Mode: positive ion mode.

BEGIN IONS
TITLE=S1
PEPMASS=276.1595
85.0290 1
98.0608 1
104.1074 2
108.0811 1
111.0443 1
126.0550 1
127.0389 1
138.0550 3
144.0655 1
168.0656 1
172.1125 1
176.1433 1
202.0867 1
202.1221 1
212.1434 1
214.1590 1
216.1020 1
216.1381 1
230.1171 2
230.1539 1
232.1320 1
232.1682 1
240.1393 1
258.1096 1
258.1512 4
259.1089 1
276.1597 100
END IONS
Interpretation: Ion formula C16H22NO3+; adduct and structure open. Estimated probability 1.00. Retention 40 s.
Peaks:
  85.0290: C4H5O2+ (C12H17NO lost)
  98.0608: C5H8NO+ (C11H14O2 lost)
  104.1074: C5H14NO+ (C11H8O2 lost)
  108.0811: C7H10N+ (C9H12O3 lost)
  111.0443: C6H7O2+ (C10H15NO lost)
  126.0550: C6H8NO2+ (C10H14O lost)
  127.0389: C6H7O3+ (C10H15N lost)
  138.0550: C7H8NO2+ (C9H14O lost)
  144.0655: C6H10NO3+ (C10H12 lost)
  168.0656: C8H10NO3+ (C8H12 lost)
  172.1125: C12H14N+ (C4H8O3 lost)
  176.1433: C12H18N+ (C4H4O3 lost)
  202.0867: C12H12NO2+ (C4H10O lost)
  212.1434: C15H18N+ (CH2O2 + H2O lost)
  214.1590: C15H20N+ (CH2O3 lost)
  216.1020: C13H14NO2+ (C3H8O lost)
  216.1381: C14H18NO+ (C2H4O2 lost)
  230.1539: C15H20NO+ (CH2O2 lost)
  240.1393: C16H18NO+ (2 H2O lost)
  276.1597: C16H22NO3+ (precursor)
Structure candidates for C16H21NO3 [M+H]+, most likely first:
  O=C1CC2=C(CCCN3CCC4=CCC(O)CC423)CO1 (11%)
  Annotine, CC12CC34C5CCCN3CC=CC4(O)C1CC5OC2=O (7%)
  Annotinine, CC1CC23C4CCCN2CC2OC2C13C1CC4OC1=O (5%)
  none of these (77%)

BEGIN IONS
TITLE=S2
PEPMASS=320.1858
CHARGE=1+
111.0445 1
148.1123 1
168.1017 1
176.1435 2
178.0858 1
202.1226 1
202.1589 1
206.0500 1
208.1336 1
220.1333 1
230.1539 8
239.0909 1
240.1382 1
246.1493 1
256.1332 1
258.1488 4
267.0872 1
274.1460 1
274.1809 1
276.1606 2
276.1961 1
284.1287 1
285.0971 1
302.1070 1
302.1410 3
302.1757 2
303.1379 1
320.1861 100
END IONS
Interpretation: Best ion formula, uncertain: C18H26NO4+. Estimated probability 0.85. Retention 40 s.
Peaks:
  111.0445: C6H7O2+
  148.1123: C10H14N+ (C8H12O4 lost)
  168.1017: C9H14NO2+ (C9H12O2 lost)
  176.1435: C12H18N+ (C6H8O4 lost)
  178.0858: C10H12NO2+ (C8H14O2 lost)
  202.1226: C13H16NO+ (C5H10O3 lost)
  202.1589: C14H20N+ (C4H6O4 lost)
  208.1336: C12H18NO2+ (C6H8O2 lost)
  220.1333: C13H18NO2+ (C5H8O2 lost)
  230.1539: C15H20NO+ (C3H6O3 lost)
  240.1382: C16H18NO+ (C2H8O3 lost)
  246.1493: C15H20NO2+ (C3H6O2 lost)
  256.1332: C16H18NO2+ (C2H8O2 lost)
  258.1488: C16H20NO2+ (C2H6O2 lost)
  274.1809: C17H24NO2+ (CH2O2 lost)
  276.1606: C16H22NO3+ (C2H4O lost)
  276.1961: C17H26NO2+ (CO2 lost)
  302.1757: C18H24NO3+ (H2O lost)
  320.1861: C18H26NO4+ (precursor)

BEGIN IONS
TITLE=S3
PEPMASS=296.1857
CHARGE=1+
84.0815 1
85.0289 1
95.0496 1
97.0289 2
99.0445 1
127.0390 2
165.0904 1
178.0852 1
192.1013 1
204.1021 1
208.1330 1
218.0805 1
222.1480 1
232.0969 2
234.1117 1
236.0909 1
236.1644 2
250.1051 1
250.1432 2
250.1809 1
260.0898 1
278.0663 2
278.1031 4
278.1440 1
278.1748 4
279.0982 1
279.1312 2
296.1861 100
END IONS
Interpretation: Best ion formula, uncertain: C16H26NO4+. Retention 41 s.

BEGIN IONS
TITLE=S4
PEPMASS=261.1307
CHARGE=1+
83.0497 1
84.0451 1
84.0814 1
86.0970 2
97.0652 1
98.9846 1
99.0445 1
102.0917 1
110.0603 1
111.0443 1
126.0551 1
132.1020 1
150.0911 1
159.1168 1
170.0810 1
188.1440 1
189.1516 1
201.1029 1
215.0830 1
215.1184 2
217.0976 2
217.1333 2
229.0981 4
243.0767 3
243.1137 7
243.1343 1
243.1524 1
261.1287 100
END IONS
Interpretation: By mass alone: 159.1168 C12H15+, 132.1020 C6H14NO2+, 126.0551 C6H8NO2+, 110.0603 C6H8NO+, 102.0917 C5H12NO+, 97.0652 C6H9O+, 83.0497 C5H7O+. Retention 41 s.

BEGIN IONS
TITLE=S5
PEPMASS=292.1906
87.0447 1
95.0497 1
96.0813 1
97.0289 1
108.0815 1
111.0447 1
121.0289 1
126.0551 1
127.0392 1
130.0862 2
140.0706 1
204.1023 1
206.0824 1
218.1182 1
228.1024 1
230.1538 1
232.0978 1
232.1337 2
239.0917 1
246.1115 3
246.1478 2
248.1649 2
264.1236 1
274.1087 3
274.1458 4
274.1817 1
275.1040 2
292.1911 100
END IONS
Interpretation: Best ion formula, uncertain: C17H26NO3+. Estimated probability 0.51. Retention 41 s.
Peaks:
  87.0447: C4H7O2+
  95.0497: C6H7O+ (C11H19NO2 lost)
  96.0813: C6H10N+ (C11H16O3 lost)
  97.0289: C5H5O2+ (C12H21NO lost)
  108.0815: C7H10N+ (C10H16O3 lost)
  111.0447: C6H7O2+ (C11H19NO lost)
  121.0289: C7H5O2+ (C10H21NO lost)
  126.0551: C6H8NO2+ (C11H18O lost)
  127.0392: C6H7O3+ (C11H19N lost)
  130.0862: C6H12NO2+ (C11H14O lost)
  140.0706: C7H10NO2+ (C10H16O lost)
  204.1023: C12H14NO2+ (C5H12O lost)
  206.0824: C11H12NO3+ (C6H14 lost)
  218.1182: C13H16NO2+ (C4H10O lost)
  230.1538: C15H20NO+ (C2H6O2 lost)
  232.1337: C14H18NO2+ (C3H8O lost)
  248.1649: C15H22NO2+ (C2H4O lost)
  274.1817: C17H24NO2+ (H2O lost)
  292.1911: C17H26NO3+ (precursor)

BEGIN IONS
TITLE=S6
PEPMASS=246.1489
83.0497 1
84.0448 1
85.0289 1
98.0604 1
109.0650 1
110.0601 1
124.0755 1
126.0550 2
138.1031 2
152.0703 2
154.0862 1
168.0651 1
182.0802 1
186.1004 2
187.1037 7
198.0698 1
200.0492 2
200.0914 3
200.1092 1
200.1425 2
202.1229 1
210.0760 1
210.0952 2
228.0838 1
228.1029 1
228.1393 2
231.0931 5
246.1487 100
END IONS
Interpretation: Ion formula C15H20NO2+; adduct and structure open. A better scan would help confirm this. Retention 41 s.

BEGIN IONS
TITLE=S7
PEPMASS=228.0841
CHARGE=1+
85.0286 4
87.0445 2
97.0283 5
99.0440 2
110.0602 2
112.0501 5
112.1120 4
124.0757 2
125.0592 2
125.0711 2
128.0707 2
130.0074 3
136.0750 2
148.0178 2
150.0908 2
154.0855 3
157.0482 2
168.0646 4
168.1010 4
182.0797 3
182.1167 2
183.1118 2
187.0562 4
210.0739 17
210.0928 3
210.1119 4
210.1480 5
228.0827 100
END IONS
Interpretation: Formula candidates: C8H15NNaO5+ 0.39. Precursor loses H2O to 210.0739, CH2O2 to 182.0797, C2H4O2 to 168.0646. By mass alone: 128.0707 C6H10NO2+, 125.0711 C6H9N2O+, 99.0440 C5H7O2+, 87.0445 C4H7O2+, 85.0286 C4H5O2+. Retention 43 s.

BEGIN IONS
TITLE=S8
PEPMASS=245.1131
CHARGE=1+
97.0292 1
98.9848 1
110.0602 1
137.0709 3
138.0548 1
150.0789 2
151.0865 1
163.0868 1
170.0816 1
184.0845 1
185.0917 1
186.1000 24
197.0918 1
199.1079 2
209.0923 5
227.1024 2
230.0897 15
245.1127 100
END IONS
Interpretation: Likely Palythine, COC1=C(NCC(=O)O)CC(O)(CO)CC1=N (C10H16N2O5, [M+H]+). Likely class: Carboxylic acids and derivatives. Estimated probability 0.79. Retention 44 s.
Peaks:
  110.0602: C6H8NO+ (C4H9NO4 lost)
  137.0709: C7H9N2O+ (C3H8O4 lost)
  138.0548: C7H8NO2+ (C3H9NO3 lost)
  151.0865: C8H11N2O+ (C2H6O4 lost)
  197.0918: C9H13N2O3+ (CH4O2 lost)
  199.1079: C9H15N2O3+ (CH2O2 lost)
  209.0923: C10H13N2O3+ (2 H2O lost)
  227.1024: C10H15N2O4+ (H2O lost)
  230.0897: C9H14N2O5+•
  245.1127: C10H17N2O5+ (precursor)
Structure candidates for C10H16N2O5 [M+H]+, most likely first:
  Palythine, COC1=C(NCC(=O)O)CC(O)(CO)CC1=N (79%)
  none of these (21%)

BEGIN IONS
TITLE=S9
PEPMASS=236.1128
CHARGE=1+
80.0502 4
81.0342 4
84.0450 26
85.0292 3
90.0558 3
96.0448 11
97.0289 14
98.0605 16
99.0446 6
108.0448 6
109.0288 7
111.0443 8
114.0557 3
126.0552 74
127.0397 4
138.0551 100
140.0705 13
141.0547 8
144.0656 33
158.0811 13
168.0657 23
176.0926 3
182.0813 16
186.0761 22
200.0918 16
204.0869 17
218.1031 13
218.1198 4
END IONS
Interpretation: Likely Methyl 2-acetamido-2-deoxy-glucopyranoside, COC1OC(CO)C(O)C(O)C1NC(C)=O or a close isomer (C9H17NO6, [M+H]+). Likely class: Organooxygen compounds. Estimated probability 0.77. Retention 46 s.
Peaks:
  80.0502: C5H6N+ (C4H12O6 lost)
  81.0342: C5H5O+ (C4H13NO5 lost)
  84.0450: C4H6NO+ (C5H12O5 lost)
  96.0448: C5H6NO+ (C4H12O5 lost)
  97.0289: C5H5O2+ (C4H13NO4 lost)
  98.0605: C5H8NO+ (C4H10O5 lost)
  99.0446: C5H7O2+ (C4H11NO4 lost)
  108.0448: C6H6NO+ (C3H12O5 lost)
  109.0288: C6H5O2+ (C3H13NO4 lost)
  111.0443: C6H7O2+ (C3H11NO4 lost)
  126.0552: C6H8NO2+ (C3H10O4 lost)
  138.0551: C7H8NO2+ (C2H10O4 lost)
  140.0705: C7H10NO2+ (C2H8O4 lost)
  141.0547: C7H9O3+ (C2H9NO3 lost)
  144.0656: C6H10NO3+ (C3H8O3 lost)
  158.0811: C7H12NO3+ (C2H6O3 lost)
  168.0657: C8H10NO3+ (CH8O3 lost)
  182.0813: C9H12NO3+ (3 H2O lost)
  186.0761: C8H12NO4+ (CH6O2 lost)
  200.0918: C9H14NO4+ (2 H2O lost)
  204.0869: C8H14NO5+ (CH4O lost)
  218.1031: C9H16NO5+ (H2O lost)

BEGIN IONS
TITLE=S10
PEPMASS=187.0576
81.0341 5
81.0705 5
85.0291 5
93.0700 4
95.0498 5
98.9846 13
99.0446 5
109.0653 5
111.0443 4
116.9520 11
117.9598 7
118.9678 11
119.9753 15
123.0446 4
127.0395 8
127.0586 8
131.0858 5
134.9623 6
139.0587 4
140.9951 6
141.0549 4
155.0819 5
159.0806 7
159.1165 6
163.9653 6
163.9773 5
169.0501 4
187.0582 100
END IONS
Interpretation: Likely formula C6H12O5 ([M+Na]+, ion C6H12NaO5+). Retention 47 s.

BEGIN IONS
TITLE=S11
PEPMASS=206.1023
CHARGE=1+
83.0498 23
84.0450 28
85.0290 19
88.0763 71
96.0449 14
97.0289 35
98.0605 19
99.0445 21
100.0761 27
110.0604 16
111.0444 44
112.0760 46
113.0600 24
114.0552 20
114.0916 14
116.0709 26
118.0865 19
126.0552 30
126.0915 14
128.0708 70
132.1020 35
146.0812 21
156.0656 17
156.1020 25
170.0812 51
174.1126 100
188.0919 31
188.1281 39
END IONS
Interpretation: Ion formula C8H16NO5+; adduct and structure open. Estimated probability 1.00. Retention 50 s.
Peaks:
  83.0498: C5H7O+ (C3H9NO4 lost)
  84.0450: C4H6NO+ (C4H10O4 lost)
  85.0290: C4H5O2+ (C4H11NO3 lost)
  88.0763: C4H10NO+ (C4H6O4 lost)
  96.0449: C5H6NO+ (C3H10O4 lost)
  97.0289: C5H5O2+ (C3H11NO3 lost)
  98.0605: C5H8NO+ (C3H8O4 lost)
  99.0445: C5H7O2+ (C3H9NO3 lost)
  100.0761: C5H10NO+ (C3H6O4 lost)
  110.0604: C6H8NO+ (C2H8O4 lost)
  111.0444: C6H7O2+ (C2H9NO3 lost)
  112.0760: C6H10NO+ (C2H6O4 lost)
  113.0600: C6H9O2+ (C2H7NO3 lost)
  114.0552: C5H8NO2+ (C3H8O3 lost)
  114.0916: C6H12NO+ (C2H4O4 lost)
  116.0709: C5H10NO2+ (C3H6O3 lost)
  118.0865: C5H12NO2+ (C3H4O3 lost)
  126.0552: C6H8NO2+ (C2H8O3 lost)
  126.0915: C7H12NO+ (CH4O4 lost)
  128.0708: C6H10NO2+ (C2H6O3 lost)
  132.1020: C6H14NO2+ (C2H2O3 lost)
  146.0812: C6H12NO3+ (C2H4O2 lost)
  156.0656: C7H10NO3+ (CH6O2 lost)
  170.0812: C8H12NO3+ (2 H2O lost)
  188.0919: C8H14NO4+ (H2O lost)

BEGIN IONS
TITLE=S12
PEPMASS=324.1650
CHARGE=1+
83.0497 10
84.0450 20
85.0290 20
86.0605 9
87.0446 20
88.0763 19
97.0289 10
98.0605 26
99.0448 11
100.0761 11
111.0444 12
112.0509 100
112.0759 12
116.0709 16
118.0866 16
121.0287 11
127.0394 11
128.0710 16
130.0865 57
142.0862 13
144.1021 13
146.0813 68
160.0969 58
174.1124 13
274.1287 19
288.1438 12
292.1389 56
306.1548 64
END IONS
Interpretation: Precursor loses H2O to 306.1548, CH4O to 292.1389, 2 H2O to 288.1438, C6H12O6 to 144.1021. By mass alone: 160.0969 C7H14NO3+, 146.0813 C6H12NO3+, 144.1021 C7H14NO2+, 142.0862 C7H12NO2+, 130.0865 C6H12NO2+, 128.0710 C6H10NO2+, 127.0394 C6H7O3+, 118.0866 C5H12NO2+, 116.0709 C5H10NO2+, 112.0759 C6H10NO+, 112.0509 C4H6N3O+, 111.0444 C6H7O2+, 100.0761 C5H10NO+, 99.0448 C5H7O2+, 98.0605 C5H8NO+, 97.0289 C5H5O2+, 88.0763 C4H10NO+, 87.0446 C4H7O2+, 86.0605 C4H8NO+, 85.0290 C4H5O2+, 84.0450 C4H6NO+, 83.0497 C5H7O+. Possible markers: 84.0450 (glutamate or glutamine fragment). Retention 51 s.

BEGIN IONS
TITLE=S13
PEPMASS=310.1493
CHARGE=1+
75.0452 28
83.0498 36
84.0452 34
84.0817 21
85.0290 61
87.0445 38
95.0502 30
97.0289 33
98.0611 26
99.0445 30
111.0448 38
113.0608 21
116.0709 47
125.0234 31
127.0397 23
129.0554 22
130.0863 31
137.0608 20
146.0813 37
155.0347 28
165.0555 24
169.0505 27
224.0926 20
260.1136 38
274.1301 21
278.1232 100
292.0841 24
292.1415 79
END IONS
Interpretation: Likely formula C12H23NO8 ([M+H]+, ion C12H24NO8+). Estimated probability 0.86. Retention 52 s.
Peaks:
  75.0452: C3H7O2+
  83.0498: C5H7O+
  84.0452: C4H6NO+
  84.0817: C5H10N+
  85.0290: C4H5O2+
  87.0445: C4H7O2+
  95.0502: C6H7O+
  97.0289: C5H5O2+
  98.0611: C5H8NO+
  99.0445: C5H7O2+
  111.0448: C6H7O2+ (C6H17NO6 lost)
  113.0608: C6H9O2+ (C6H15NO6 lost)
  116.0709: C5H10NO2+ (C7H14O6 lost)
  125.0234: C6H5O3+ (C6H19NO5 lost)
  127.0397: C6H7O3+ (C6H17NO5 lost)
  129.0554: C6H9O3+ (C6H15NO5 lost)
  130.0863: C6H12NO2+ (C6H12O6 lost)
  137.0608: C8H9O2+ (C4H15NO6 lost)
  146.0813: C6H12NO3+ (C6H12O5 lost)
  155.0347: C7H7O4+ (C5H17NO4 lost)
  165.0555: C9H9O3+ (C3H15NO5 lost)
  169.0505: C8H9O4+ (C4H15NO4 lost)
  224.0926: C11H14NO4+ (CH10O4 lost)
  260.1136: C11H18NO6+ (CH6O2 lost)
  274.1301: C12H20NO6+ (2 H2O lost)

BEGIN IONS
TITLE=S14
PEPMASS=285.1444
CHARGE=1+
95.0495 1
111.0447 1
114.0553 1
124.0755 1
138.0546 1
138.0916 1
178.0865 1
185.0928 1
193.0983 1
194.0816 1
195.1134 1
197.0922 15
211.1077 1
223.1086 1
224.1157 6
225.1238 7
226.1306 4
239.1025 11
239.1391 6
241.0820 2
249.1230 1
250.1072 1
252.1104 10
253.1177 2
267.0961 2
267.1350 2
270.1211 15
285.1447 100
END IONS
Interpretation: Likely Palythene, CC=CNC1=C(OC)C(=NCC(=O)O)CC(O)(CO)C1 (C13H20N2O5, [M+H]+). Likely class: Carboxylic acids and derivatives. Estimated probability 0.75. Retention 54 s.
Peaks:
  95.0495: C6H7O+ (C7H14N2O4 lost)
  111.0447: C6H7O2+ (C7H14N2O3 lost)
  114.0553: C5H8NO2+ (C8H13NO3 lost)
  124.0755: C7H10NO+ (C6H11NO4 lost)
  138.0546: C7H8NO2+ (C6H13NO3 lost)
  138.0916: C8H12NO+ (C5H9NO4 lost)
  178.0865: C10H12NO2+ (C3H9NO3 lost)
  185.0928: C8H13N2O3+ (C5H8O2 lost)
  193.0983: C10H13N2O2+ (C3H8O3 lost)
  194.0816: C10H12NO3+ (C3H9NO2 lost)
  195.1134: C10H15N2O2+ (C3H6O3 lost)
  197.0922: C9H13N2O3+ (C4H8O2 lost)
  211.1077: C10H15N2O3+ (C3H6O2 lost)
  223.1086: C11H15N2O3+ (C2H6O2 lost)
  224.1157: C11H16N2O3+•
  225.1238: C11H17N2O3+ (*N=C1CC(O)(CO)CC(NC=CC)=C1OC)
  239.1025: C11H15N2O4+ (C2H6O lost)
  239.1391: C12H19N2O3+ (CH2O2 lost)
  241.0820: C10H13N2O5+ (C3H8 lost)
  250.1072: C13H16NO4+ (H2O + NH3 lost)
  252.1104: C12H16N2O4+•
  267.1350: C13H19N2O4+ (H2O lost)
  270.1211: C12H18N2O5+•
  285.1447: C13H21N2O5+ (precursor)
Structure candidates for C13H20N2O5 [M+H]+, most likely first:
  Palythene, CC=CNC1=C(OC)C(=NCC(=O)O)CC(O)(CO)C1 (75%)
  none of these (25%)

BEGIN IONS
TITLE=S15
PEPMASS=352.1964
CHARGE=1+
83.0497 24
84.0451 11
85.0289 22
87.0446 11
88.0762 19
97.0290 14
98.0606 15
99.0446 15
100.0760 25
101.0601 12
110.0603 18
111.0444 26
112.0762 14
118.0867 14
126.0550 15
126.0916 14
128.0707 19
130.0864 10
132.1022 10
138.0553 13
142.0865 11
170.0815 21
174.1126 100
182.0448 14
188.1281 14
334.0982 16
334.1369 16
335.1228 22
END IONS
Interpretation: Formula candidates: C15H30NO8+ 0.81. If C15H30NO8+: main product ions: 188.1281 C9H18NO3+, 182.0448 C8H8NO4+, 174.1126 C8H16NO3+, 170.0815 C8H12NO3+, 111.0444 C6H7O2+, 101.0601 C5H9O2+, 99.0446 C5H7O2+, 97.0290 C5H5O2+, 87.0446 C4H7O2+, 85.0289 C4H5O2+, 83.0497 C5H7O+. Retention 56 s.

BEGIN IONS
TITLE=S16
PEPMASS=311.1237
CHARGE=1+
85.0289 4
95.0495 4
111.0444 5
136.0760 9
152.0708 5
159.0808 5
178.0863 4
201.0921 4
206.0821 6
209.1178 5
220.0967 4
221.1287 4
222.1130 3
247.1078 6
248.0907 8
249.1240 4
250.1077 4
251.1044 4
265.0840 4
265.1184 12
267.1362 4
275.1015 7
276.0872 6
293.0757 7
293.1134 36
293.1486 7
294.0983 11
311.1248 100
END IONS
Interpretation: [M+H]+ of C14H18N2O6; a weak lead is NC(=O)CCC(NC(Cc1ccc(O)cc1)C(=O)O)C(=O)O or something close to it. Likely class: Carboxylic acids and derivatives. Estimated probability 0.52. Retention 57 s.
Peaks:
  85.0289: C4H5O2+
  95.0495: C6H7O+
  111.0444: C6H7O2+
  136.0760: C8H10NO+ (C6H9NO5 lost)
  152.0708: C8H10NO2+ (C6H9NO4 lost)
  159.0808: C11H11O+ (C3H8N2O5 lost)
  178.0863: C10H12NO2+ (C4H7NO4 lost)
  201.0921: C13H13O2+ (CH6N2O4 lost)
  206.0821: C11H12NO3+ (C3H7NO3 lost)
  209.1178: C12H17O3+ (C2H2N2O3 lost)
  220.0967: C12H14NO3+ (C2H5NO3 lost)
  221.1287: C12H17N2O2+ (C2H2O4 lost)
  222.1130: C12H16NO3+ (C2H3NO3 lost)
  247.1078: C13H15N2O3+ (CH2O2 + H2O lost)
  249.1240: C13H17N2O3+ (CH2O3 lost)
  250.1077: C13H16NO4+ (CH3NO2 lost)
  251.1044: C12H15N2O4+ (C2H4O2 lost)
  265.1184: C13H17N2O4+ (CH2O2 lost)
  276.0872: C14H14NO5+ (H2O + NH3 lost)
  293.1134: C14H17N2O5+ (H2O lost)
  294.0983: C14H16NO6+ (NH3 lost)
  311.1248: C14H19N2O6+ (precursor)
Structure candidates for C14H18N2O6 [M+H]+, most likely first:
  NC(=O)CCC(NC(Cc1ccc(O)cc1)C(=O)O)C(=O)O (16%)
  none of these (84%)

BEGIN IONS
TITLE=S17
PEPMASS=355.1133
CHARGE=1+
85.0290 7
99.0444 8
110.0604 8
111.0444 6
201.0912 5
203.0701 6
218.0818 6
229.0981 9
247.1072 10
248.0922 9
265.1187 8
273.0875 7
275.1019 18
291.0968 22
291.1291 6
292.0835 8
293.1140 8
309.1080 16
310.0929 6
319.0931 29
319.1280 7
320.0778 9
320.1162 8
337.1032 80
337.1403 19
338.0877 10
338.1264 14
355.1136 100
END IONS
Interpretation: Likely formula C15H18N2O8 ([M+H]+, ion C15H19N2O8+). Estimated probability 0.86. Retention 57 s.
Peaks:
  85.0290: C4H5O2+
  99.0444: C5H7O2+
  110.0604: C6H8NO+
  111.0444: C6H7O2+
  201.0912: C13H13O2+ (C2H6N2O6 lost)
  203.0701: C12H11O3+ (C3H8N2O5 lost)
  218.0818: C12H12NO3+ (C3H7NO5 lost)
  229.0981: C13H13N2O2+ (C2H6O6 lost)
  248.0922: C13H14NO4+ (C2H5NO4 lost)
  265.1187: C13H17N2O4+ (C2H2O4 lost)
  273.0875: C14H13N2O4+ (CH6O4 lost)
  292.0835: C14H14NO6+ (CH5NO2 lost)
  293.1140: C14H17N2O5+ (CH2O3 lost)
  310.0929: C14H16NO7+ (CH3NO lost)
  319.0931: C15H15N2O6+ (2 H2O lost)
  320.0778: C15H14NO7+ (H2O + NH3 lost)
  337.1032: C15H17N2O7+ (H2O lost)
  338.0877: C15H16NO8+ (NH3 lost)
  355.1136: C15H19N2O8+ (precursor)

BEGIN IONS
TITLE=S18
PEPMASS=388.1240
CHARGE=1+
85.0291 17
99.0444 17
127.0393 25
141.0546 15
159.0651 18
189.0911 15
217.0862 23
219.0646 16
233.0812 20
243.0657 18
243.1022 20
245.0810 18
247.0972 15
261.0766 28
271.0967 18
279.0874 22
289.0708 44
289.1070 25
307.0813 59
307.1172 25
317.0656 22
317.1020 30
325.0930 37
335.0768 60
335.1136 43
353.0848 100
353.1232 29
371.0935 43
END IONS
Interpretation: Likely formula C16H18O10 ([M+NH4]+, ion C16H22NO10+). Estimated probability 0.92. Retention 60 s.
Peaks:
  85.0291: C4H5O2+
  99.0444: C5H7O2+
  127.0393: C6H7O3+
  141.0546: C7H9O3+
  159.0651: C7H11O4+
  189.0911: C12H13O2+ (C4H9NO8 lost)
  217.0862: C13H13O3+ (C3H9NO7 lost)
  233.0812: C13H13O4+ (C3H9NO6 lost)
  243.0657: C14H11O4+ (C2H11NO6 lost)
  243.1022: C15H15O3+ (CH7NO7 lost)
  245.0810: C14H13O4+ (C2H9NO6 lost)
  247.0972: C14H15O4+ (C2H7NO6 lost)
  261.0766: C14H13O5+ (C2H9NO5 lost)
  279.0874: C14H15O6+ (C2H7NO4 lost)
  289.0708: C15H13O6+ (CH9NO4 lost)
  307.0813: C15H15O7+ (CH7NO3 lost)
  317.0656: C16H13O7+ (H9NO3 lost)
  325.0930: C15H17O8+ (CH5NO2 lost)
  335.0768: C16H15O8+ (2 H2O + NH3 lost)

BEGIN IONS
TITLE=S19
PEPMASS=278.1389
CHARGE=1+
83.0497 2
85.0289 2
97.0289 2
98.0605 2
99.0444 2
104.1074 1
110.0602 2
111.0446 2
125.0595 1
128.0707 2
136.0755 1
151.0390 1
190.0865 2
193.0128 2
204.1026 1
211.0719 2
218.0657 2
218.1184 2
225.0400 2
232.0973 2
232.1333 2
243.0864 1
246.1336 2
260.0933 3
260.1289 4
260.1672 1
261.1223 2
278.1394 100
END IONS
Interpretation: Likely formula C15H19NO4 ([M+H]+, ion C15H20NO4+). Estimated probability 0.72. Retention 62 s.
Peaks:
  83.0497: C5H7O+ (C10H13NO3 lost)
  85.0289: C4H5O2+ (C11H15NO2 lost)
  97.0289: C5H5O2+ (C10H15NO2 lost)
  98.0605: C5H8NO+ (C10H12O3 lost)
  99.0444: C5H7O2+ (C10H13NO2 lost)
  104.1074: C5H14NO+ (C10H6O3 lost)
  110.0602: C6H8NO+ (C9H12O3 lost)
  111.0446: C6H7O2+ (C9H13NO2 lost)
  125.0595: C7H9O2+ (C8H11NO2 lost)
  128.0707: C6H10NO2+ (C9H10O2 lost)
  136.0755: C8H10NO+ (C7H10O3 lost)
  151.0390: C8H7O3+ (C7H13NO lost)
  190.0865: C11H12NO2+ (C4H8O2 lost)
  204.1026: C12H14NO2+ (C3H6O2 lost)
  218.1184: C13H16NO2+ (C2H4O2 lost)
  232.0973: C13H14NO3+ (C2H6O lost)
  232.1333: C14H18NO2+ (CH2O2 lost)
  260.1289: C15H18NO3+ (H2O lost)
  278.1394: C15H20NO4+ (precursor)
Structure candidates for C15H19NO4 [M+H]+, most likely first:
  CCOC(=O)C=C(C)NC(Cc1ccccc1)C(=O)O (15%)
  none of these (85%)

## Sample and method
Acquired on: Q Exactive
Study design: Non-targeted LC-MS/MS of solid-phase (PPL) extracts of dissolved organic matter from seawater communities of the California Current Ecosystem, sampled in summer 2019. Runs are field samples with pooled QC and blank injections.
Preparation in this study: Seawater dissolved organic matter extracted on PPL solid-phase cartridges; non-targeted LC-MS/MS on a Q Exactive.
Run type: pooled QC
Data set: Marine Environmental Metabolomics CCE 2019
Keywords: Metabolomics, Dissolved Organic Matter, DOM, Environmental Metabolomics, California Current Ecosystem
